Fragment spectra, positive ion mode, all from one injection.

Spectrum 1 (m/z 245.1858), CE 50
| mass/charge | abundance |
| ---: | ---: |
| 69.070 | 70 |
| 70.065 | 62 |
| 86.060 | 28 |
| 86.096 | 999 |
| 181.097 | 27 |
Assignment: [M+H]+ of C12H24N2O3; a weak lead is H-Leu-Ile-OH, CCC(C)C(NC(=O)C(N)CC(C)C)C(=O)O or something close to it. tR 341 s.
Peak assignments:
69.070: C5H9+
70.065: C4H8N+
86.096: C5H12N+

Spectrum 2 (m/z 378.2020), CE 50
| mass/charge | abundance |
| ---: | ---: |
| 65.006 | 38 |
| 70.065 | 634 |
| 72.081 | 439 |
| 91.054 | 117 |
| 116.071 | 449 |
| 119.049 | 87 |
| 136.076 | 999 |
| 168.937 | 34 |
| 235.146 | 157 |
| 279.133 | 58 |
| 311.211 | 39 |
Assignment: [M+H]+ of C19H27N3O5; a weak lead is Val-Tyr-Pro, CC(C)C(N)C(=O)NC(Cc1ccc(O)cc1)C(=O)N1CCCC1C(=O)O or something close to it. tR 341 s.
Peak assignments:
70.065: C4H8N+
72.081: C4H10N+
91.054: C7H7+
116.071: C5H10NO2+
119.049: C8H7O+
136.076: C8H10NO+
279.133: C14H19N2O4+ (loss of C5H9NO)
Ranked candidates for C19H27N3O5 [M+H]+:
Val-Tyr-Pro, CC(C)C(N)C(=O)NC(Cc1ccc(O)cc1)C(=O)N1CCCC1C(=O)O (0.51)
Tyr-Val-Pro, CC(C)C(NC(=O)C(N)Cc1ccc(O)cc1)C(=O)N1CCCC1C(=O)O (0.05)
not listed (0.44)

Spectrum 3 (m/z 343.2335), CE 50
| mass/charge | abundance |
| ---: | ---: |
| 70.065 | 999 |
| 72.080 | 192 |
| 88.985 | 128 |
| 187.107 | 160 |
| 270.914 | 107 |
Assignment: Ion C16H31N4O4+, likely [M+H]+ of C16H30N4O4; structure open. This scan alone may not settle the call. tR 338 s.
Peak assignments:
70.065: C4H8N+
72.080: C4H10N+
187.107: C8H15N2O3+

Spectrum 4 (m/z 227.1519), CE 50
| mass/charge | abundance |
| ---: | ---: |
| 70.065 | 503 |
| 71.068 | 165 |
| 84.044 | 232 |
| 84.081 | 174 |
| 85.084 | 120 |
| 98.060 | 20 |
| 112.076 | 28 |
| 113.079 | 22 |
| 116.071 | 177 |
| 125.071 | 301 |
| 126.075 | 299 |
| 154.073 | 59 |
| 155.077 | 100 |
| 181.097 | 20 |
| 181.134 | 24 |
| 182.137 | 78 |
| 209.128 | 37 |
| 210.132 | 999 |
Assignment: By mass alone: 125.071 C6H9N2O+, 116.071 C5H10NO2+, 84.081 C5H10N+, 84.044 C4H6NO+, 70.065 C4H8N+. The spectrum may be mixed. tR 339 s.

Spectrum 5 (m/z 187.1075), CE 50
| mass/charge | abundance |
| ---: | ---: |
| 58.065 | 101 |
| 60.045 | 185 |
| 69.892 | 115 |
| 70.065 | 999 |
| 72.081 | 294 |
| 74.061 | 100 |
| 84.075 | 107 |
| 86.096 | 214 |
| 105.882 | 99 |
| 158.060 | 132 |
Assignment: Ion C8H15N2O3+, likely [M+H]+ of C8H14N2O3; structure open. Likely class: Carboxylic acids and derivatives. tR 340 s.
Peak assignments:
58.065: C3H8N+
60.045: C2H6NO+
70.065: C4H8N+
72.081: C4H10N+
74.061: C3H8NO+
86.096: C5H12N+
Ranked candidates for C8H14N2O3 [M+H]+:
3-(hydroxymethyl)-6-propan-2-ylpiperazine-2,5-dione, CC(C)C1NC(=O)C(CO)NC1=O (0.06)
H-pro-ala-oh, CC(NC(=O)C1CCCN1)C(=O)O (0.04)
not listed (0.90)

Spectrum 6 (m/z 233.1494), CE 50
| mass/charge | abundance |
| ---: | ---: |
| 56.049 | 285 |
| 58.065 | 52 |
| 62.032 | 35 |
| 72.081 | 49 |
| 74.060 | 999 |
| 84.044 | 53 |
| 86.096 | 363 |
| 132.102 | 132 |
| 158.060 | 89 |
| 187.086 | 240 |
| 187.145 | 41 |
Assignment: Ion C10H21N2O4+, likely [M+H]+ of C10H20N2O4; structure open. tR 340 s.
Peak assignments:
56.049: C3H6N+
58.065: C3H8N+
72.081: C4H10N+
74.060: C3H8NO+
84.044: C4H6NO+
86.096: C5H12N+
132.102: C6H14NO2+
187.145: C9H19N2O2+ (loss of CH2O2)
Ranked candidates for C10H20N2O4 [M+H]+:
Threonylleucine, CC(C)CC(NC(=O)C(N)C(C)O)C(=O)O (0.30)
Thr-Ile, CCC(C)C(NC(=O)C(N)C(C)O)C(=O)O (0.10)
not listed (0.60)

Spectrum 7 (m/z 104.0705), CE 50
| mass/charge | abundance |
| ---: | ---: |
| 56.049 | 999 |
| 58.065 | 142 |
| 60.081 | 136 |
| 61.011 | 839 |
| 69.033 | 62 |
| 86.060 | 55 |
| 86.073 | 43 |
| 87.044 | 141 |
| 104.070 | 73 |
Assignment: Ion C4H10NO2+, likely [M+H]+ of C4H9NO2; structure open. tR 338 s.
Peak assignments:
56.049: C3H6N+ (loss of CH4O2)
58.065: C3H8N+ (loss of CH2O2)
60.081: C3H10N+ (loss of CO2)
69.033: C4H5O+ (loss of H2O + NH3)
86.060: C4H8NO+ (loss of H2O)
87.044: C4H7O2+ (loss of NH3)
104.070: precursor
Ranked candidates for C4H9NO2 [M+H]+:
(3-aminooxetan-3-yl)methanol, NC1(CO)COC1 (0.11)
not listed (0.89)

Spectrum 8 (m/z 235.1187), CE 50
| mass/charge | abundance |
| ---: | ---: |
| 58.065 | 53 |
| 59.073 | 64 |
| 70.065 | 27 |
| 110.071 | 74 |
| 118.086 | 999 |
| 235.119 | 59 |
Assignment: Likely Cyclo(his-pro), O=C1C(Cc2cnc[nH]2)N=C(O)C2CCCN12 (C11H14N4O2, [M+H]+). This scan alone may not settle the call. The spectrum may be mixed. tR 339 s.
Peak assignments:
58.065: C3H8N+
110.071: C5H8N3+ histidine immonium
118.086: C5H12NO2+
235.119: precursor
Ranked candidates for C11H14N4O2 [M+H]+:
Cyclo(his-pro), O=C1C(Cc2cnc[nH]2)N=C(O)C2CCCN12 (0.71)
not listed (0.29)

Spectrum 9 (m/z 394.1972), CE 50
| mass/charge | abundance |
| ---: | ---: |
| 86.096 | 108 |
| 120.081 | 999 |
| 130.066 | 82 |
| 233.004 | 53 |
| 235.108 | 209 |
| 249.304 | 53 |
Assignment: Ion C19H28N3O6+, likely [M+H]+ of C19H27N3O6; structure open. Likely class: Polypeptides. tR 338 s.
Peak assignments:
86.096: C5H12N+
120.081: C8H10N+
235.108: C12H15N2O3+
Ranked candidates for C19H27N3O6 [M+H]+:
Asp-Phe-Leu, CC(C)CC(NC(=O)C(Cc1ccccc1)NC(=O)C(N)CC(=O)O)C(=O)O (0.30)
Asp-Phe-Ile, CCC(C)C(NC(=O)C(Cc1ccccc1)NC(=O)C(N)CC(=O)O)C(=O)O (0.18)
not listed (0.52)

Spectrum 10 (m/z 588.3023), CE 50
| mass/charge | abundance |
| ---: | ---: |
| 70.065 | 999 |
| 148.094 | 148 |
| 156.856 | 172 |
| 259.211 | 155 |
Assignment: [M+H]+ of C29H41N5O8; a weak lead is CC(C)C(NC(=O)C1CCCN1)C(=O)NC(CCC(=O)O)C(=O)N1CCCC1C(=O)NC(Cc1ccccc1)C(=O)O or something close to it. This scan alone may not settle the call. tR 340 s.
Peak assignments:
70.065: C4H8N+
Ranked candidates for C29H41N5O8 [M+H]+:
CC(C)C(NC(=O)C1CCCN1)C(=O)NC(CCC(=O)O)C(=O)N1CCCC1C(=O)NC(Cc1ccccc1)C(=O)O (0.35)
CC(C)C(N)C(=O)N1CCCC1C(=O)NC(CCC(=O)O)C(=O)N1CCCC1C(=O)NC(Cc1ccccc1)C(=O)O (in silico) (0.05)
not listed (0.60)

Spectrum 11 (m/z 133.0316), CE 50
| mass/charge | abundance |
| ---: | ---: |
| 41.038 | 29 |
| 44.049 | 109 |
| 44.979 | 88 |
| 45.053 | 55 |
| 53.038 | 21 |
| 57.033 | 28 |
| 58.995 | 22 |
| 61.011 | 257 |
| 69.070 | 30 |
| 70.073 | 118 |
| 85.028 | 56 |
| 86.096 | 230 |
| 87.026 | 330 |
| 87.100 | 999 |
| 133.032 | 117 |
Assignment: Mass differences fit CH2O2 to 87.026. By mass alone: 85.028 C4H5O2+. The spectrum may be mixed. tR 338 s.

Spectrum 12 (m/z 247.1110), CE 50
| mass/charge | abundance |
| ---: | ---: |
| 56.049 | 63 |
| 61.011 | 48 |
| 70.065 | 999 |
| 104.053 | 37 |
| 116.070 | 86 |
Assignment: Likely Methionylproline, CSCCC(N)C(=O)N1CCCC1C(=O)O or a close isomer (C10H18N2O3S, [M+H]+). Likely class: Carboxylic acids and derivatives. tR 341 s.
Peak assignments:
56.049: C3H6N+
61.011: C2H5S+
70.065: C4H8N+
116.070: C5H10NO2+
Ranked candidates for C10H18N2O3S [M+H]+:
Methionylproline, CSCCC(N)C(=O)N1CCCC1C(=O)O (0.73)
Prolyl-Methionine, CSCCC(NC(=O)C1CCCN1)C(=O)O (0.04)
not listed (0.23)

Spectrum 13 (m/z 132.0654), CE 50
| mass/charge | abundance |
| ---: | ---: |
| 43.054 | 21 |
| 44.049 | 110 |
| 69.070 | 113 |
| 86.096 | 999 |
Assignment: Ion formula C5H10NO3+; adduct and structure open. Some main peaks are unassigned, so the spectrum may be mixed. The spectrum may be mixed. tR 338 s.

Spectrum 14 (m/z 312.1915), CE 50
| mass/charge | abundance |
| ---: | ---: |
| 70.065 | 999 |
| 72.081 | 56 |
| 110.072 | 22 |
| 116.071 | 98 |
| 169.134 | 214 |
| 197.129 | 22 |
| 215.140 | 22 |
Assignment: [M+H]+ of C15H25N3O4; a weak lead is Pro-Val-Pro, CC(C)C(NC(=O)C1CCCN1)C(=O)N1CCCC1C(=O)O or something close to it. tR 339 s.
Peak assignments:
70.065: C4H8N+
72.081: C4H10N+
116.071: C5H10NO2+
169.134: C9H17N2O+
Ranked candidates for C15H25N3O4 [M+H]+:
Pro-Val-Pro, CC(C)C(NC(=O)C1CCCN1)C(=O)N1CCCC1C(=O)O (0.64)
Val-pro-pro, CC(C)C(N)C(=O)N1CCCC1C(=O)N1CCCC1C(=O)O (0.06)
not listed (0.30)

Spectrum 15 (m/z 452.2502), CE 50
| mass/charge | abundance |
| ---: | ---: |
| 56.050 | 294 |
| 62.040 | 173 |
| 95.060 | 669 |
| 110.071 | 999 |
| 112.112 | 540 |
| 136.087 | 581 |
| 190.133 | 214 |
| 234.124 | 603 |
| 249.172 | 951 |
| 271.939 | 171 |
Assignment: Ion formula probably C21H34N5O6+. This scan alone may not settle the call. tR 339 s.
Peak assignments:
56.050: C3H6N+
95.060: C5H7N2+
110.071: C5H8N3+
112.112: C7H14N+
136.087: C7H10N3+
190.133: C11H16N3+
234.124: C12H16N3O2+
249.172: C15H23NO2+•

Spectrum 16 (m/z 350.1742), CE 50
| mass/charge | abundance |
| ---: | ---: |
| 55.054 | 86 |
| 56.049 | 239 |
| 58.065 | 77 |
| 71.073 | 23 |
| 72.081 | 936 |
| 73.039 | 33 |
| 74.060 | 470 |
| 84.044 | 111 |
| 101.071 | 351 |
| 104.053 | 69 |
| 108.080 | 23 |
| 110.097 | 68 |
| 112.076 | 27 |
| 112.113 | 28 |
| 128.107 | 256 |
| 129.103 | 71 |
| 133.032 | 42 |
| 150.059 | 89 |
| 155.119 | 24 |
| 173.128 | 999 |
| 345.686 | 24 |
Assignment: [M+H]+ of C14H27N3O5S; a weak lead is Thr-Val-Met, CSCCC(NC(=O)C(NC(=O)C(N)C(C)O)C(C)C)C(=O)O or something close to it. tR 338 s.
Peak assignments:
55.054: C4H7+
56.049: C3H6N+
58.065: C3H8N+
72.081: C4H10N+
74.060: C3H8NO+
84.044: C4H6NO+
101.071: C4H9N2O+
104.053: C4H10NS+
110.097: C7H12N+
128.107: C7H14NO+
129.103: C6H13N2O+
133.032: C5H9O2S+
150.059: C5H12NO2S+
173.128: C8H17N2O2+
Ranked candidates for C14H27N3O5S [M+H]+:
Thr-Val-Met, CSCCC(NC(=O)C(NC(=O)C(N)C(C)O)C(C)C)C(=O)O (0.68)
Val-Thr-Met, CSCCC(NC(=O)C(NC(=O)C(N)C(C)C)C(C)O)C(=O)O (0.05)
not listed (0.27)

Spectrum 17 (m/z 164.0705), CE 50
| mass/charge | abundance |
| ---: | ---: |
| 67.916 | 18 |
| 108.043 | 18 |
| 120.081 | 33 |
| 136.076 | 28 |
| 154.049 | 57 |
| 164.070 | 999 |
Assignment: Ion C9H10NO2+, likely [M+H]+ of C9H9NO2; structure open. tR 340 s.
Peak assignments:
108.043: C6H6NO+ (loss of C3H4O)
120.081: C8H10N+ (loss of CO2)
136.076: C8H10NO+ (loss of CO)
164.070: precursor
Ranked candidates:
4-phenyl-1,3-oxazolidin-2-one, O=C1NC(c2ccccc2)CO1 as [M+H]+ (0.28)
8-methyl-4-oxa-2-azabicyclo[4.2.2]deca-1(8),6,9-trien-3-one, Cc1cc2ccc1NC(=O)OC2 as [M+H]+ (0.13)
1-ethyl-6-methyl-4-oxopyridine-3-carboxylic acid, CCn1cc(C(=O)O)c(=O)cc1C as [M+H-H2O]+ (0.09)
not listed (0.50)

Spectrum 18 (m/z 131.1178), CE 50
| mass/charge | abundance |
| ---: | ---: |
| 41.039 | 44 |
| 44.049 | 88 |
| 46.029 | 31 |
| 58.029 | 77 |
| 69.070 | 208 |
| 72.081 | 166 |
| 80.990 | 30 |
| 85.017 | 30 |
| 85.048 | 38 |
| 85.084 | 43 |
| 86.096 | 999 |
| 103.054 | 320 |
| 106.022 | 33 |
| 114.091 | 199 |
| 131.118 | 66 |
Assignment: Mass differences fit NH3 to 114.091, CH3NO to 86.096. By mass alone: 114.091 C6H12NO+, 86.096 C5H12N+, 72.081 C4H10N+, 69.070 C5H9+, 58.029 C2H4NO+, 44.049 C2H6N+. tR 340 s.

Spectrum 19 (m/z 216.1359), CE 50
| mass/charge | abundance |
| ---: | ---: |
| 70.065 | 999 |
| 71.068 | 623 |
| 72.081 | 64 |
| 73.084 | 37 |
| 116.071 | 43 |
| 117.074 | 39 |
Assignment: By mass alone: 72.081 C4H10N+, 70.065 C4H8N+. The spectrum may be mixed. tR 339 s.

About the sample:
Acquired on: Thermo Orbitrap Exploris 240
Run type: pooled QC
Run details: material: Bacterial cells
Study: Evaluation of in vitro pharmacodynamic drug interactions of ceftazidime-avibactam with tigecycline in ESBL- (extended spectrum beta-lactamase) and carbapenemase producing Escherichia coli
